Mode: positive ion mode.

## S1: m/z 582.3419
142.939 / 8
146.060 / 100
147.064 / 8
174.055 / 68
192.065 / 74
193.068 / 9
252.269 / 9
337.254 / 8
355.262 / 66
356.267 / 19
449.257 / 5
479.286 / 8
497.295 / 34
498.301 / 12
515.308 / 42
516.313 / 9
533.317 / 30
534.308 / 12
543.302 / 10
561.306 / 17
C34H48NO7+; most likely C34H47NO7 as [M+H]+. No structure assigned. This scan alone may not settle the call. Retention 396 s.
Peak formulas, by exact mass: 355.262 C24H35O2+ | 252.269 C17H34N+ | 192.065 C10H10NO3+ | 174.055 C10H8NO2+ | 146.060 C9H8NO+
Chance of each structure for C34H47NO7 [M+H]+: CC(CCC(=O)O)C1CCC2C3C(O)CC4CC(OC(=O)CC5C(=O)Nc6ccccc65)CCC4(C)C3CC(O)C12C (in silico) (0.18) | something else (0.82)

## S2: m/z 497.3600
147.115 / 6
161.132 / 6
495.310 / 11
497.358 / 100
Ion formula probably C30H50NaO4+. This scan alone may not settle the call. Retention 410 s.
Peak formulas, by exact mass: 497.358 precursor | 161.132 C12H17+

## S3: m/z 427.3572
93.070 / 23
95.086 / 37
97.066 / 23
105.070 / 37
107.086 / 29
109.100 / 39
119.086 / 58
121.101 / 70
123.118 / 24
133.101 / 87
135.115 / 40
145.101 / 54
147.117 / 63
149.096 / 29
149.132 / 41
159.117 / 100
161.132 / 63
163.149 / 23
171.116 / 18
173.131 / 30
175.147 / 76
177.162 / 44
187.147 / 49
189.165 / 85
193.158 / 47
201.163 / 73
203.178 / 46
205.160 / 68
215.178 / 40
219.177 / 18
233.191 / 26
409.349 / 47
Composition C29H47O2+; not identified further. This scan alone may not settle the call. Retention 422 s.
Peak formulas, by exact mass: 233.191 C16H25O+ | 193.158 C13H21O+ | 171.116 C13H15+ | 163.149 C12H19+ | 161.132 C12H17+ | 159.117 C12H15+ | 149.132 C11H17+ | 149.096 C10H13O+ | 147.117 C11H15+ | 145.101 C11H13+ | 133.101 C10H13+ | 121.101 C9H13+ | 119.086 C9H11+ | 107.086 C8H11+ | 105.070 C8H9+ | 97.066 C6H9O+ | 95.086 C7H11+ | 93.070 C7H9+
Chance of each structure for C29H46O2 [M+H]+: CC1C(=O)CCC2(C)C1CCC1(C)C2CCC2C3C4OCC3(CCC4(C)C)CCC21C (0.05) | CC1(C)CCC23CCC4(C)C(CCC5C6(C)CCC(=O)C(C)(C)C6CCC54C)C2C1O3 (0.04) | CC1(C)CCC2(O)CCC3(C)C(=CCC4C5(C)CCC(=O)C(C)(C)C5CCC43C)C2C1 (0.03) | something else (0.88)

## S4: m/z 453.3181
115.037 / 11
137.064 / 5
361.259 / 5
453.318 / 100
Ion formula probably C24H46NaO6+. This scan alone may not settle the call. Retention 435 s.
Peak formulas, by exact mass: 453.318 precursor | 361.259 C19H37O6+ loss of C5H9Na | 115.037 C3H8NaO3+
Chance of each structure for C24H46O6 [M+Na]+: Sorbitan stearate, CCCCCCCCCCCCCCCCCC(=O)OCC(O)C1OCC(O)C1O (0.27) | CC(C)CCCCCCCCCCCCCCC(=O)OCC(O)C1OCC(O)C1O (0.03) | something else (0.70)

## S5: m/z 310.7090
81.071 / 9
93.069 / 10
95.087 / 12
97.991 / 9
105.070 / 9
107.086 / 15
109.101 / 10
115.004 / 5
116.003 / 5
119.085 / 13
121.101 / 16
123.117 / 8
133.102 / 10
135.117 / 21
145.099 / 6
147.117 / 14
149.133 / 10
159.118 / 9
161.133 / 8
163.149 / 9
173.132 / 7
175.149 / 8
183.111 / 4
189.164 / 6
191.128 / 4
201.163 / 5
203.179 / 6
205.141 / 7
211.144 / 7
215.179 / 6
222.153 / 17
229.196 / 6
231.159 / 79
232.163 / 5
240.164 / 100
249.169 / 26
Small ions: 109.101 C8H13+, 107.086 C8H11+, 105.070 C8H9+. Retention 459 s.

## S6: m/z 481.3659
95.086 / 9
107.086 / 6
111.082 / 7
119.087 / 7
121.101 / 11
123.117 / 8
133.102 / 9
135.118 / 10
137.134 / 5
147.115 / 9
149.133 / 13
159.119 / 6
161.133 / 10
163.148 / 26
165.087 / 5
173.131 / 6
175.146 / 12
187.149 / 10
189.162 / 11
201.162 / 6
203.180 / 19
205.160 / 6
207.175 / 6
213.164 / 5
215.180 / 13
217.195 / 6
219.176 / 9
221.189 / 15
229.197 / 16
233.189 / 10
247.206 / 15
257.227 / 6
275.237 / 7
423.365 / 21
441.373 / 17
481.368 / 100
C30H50NaO3+; most likely C30H50O3 as [M+Na]+. No structure assigned. Retention 462 s.
Peak formulas, by exact mass: 481.368 precursor | 441.373 C30H49O2+ loss of HNaO | 275.237 C19H31O+ | 257.227 C19H29+ | 247.206 C17H27O+ | 221.189 C15H25O+ | 217.195 C16H25+ | 215.180 C16H23+ | 213.164 C16H21+ | 207.175 C14H23O+ | 203.180 C15H23+ | 187.149 C14H19+ | 163.148 C12H19+ | 161.133 C12H17+ | 149.133 C11H17+ | 135.118 C10H15+ | 133.102 C10H13+ | 123.117 C9H15+ | 121.101 C9H13+ | 107.086 C8H11+ | 95.086 C7H11+

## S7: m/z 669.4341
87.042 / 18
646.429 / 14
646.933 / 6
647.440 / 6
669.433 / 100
Ion formula probably C40H61O8+. This scan alone may not settle the call. Retention 575 s.

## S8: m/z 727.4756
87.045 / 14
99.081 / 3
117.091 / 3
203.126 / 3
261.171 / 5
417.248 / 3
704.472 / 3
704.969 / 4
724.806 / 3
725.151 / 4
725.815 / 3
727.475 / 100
Small ions: 117.091 C6H13O2+, 99.081 C6H11O+. Retention 598 s.

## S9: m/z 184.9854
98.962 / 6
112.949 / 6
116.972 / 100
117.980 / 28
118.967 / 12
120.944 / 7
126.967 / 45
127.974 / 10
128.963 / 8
Likely inorganic or metal-containing ion. Retention 663 s.

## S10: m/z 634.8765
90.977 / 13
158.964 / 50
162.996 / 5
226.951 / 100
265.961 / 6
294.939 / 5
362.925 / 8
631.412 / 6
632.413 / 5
Likely inorganic or metal-containing ion. Retention 693 s.

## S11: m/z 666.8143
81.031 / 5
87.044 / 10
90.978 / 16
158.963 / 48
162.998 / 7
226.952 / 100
Likely inorganic or metal-containing ion. Retention 696 s.

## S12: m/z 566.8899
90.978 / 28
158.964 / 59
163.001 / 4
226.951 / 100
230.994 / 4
Likely inorganic or metal-containing ion. Retention 696 s.

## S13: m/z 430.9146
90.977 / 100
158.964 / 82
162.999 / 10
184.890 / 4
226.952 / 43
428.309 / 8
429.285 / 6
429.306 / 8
Probably not a sample metabolite as such: salt cluster ion, C6H6O12Na7+. Retention 698 s.

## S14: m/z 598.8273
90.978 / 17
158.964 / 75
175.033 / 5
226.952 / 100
Likely inorganic or metal-containing ion. Retention 706 s.

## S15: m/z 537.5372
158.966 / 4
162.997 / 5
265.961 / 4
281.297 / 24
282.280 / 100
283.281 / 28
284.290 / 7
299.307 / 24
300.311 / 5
Ion formula probably C34H69N2O2+. This scan alone may not settle the call. Retention 711 s.
Peak formulas, by exact mass: 299.307 C18H39N2O+ | 282.280 C18H36NO+
Chance of each structure for C34H68N2O2 [M+H]+: N-[2-(hexadecanoylamino)ethyl]hexadecanamide, CCCCCCCCCCCCCCCC(=O)NCCNC(=O)CCCCCCCCCCCCCCC (0.40) | something else (0.60)

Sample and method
Source: Mus musculus
Instrument: maXis
Preparation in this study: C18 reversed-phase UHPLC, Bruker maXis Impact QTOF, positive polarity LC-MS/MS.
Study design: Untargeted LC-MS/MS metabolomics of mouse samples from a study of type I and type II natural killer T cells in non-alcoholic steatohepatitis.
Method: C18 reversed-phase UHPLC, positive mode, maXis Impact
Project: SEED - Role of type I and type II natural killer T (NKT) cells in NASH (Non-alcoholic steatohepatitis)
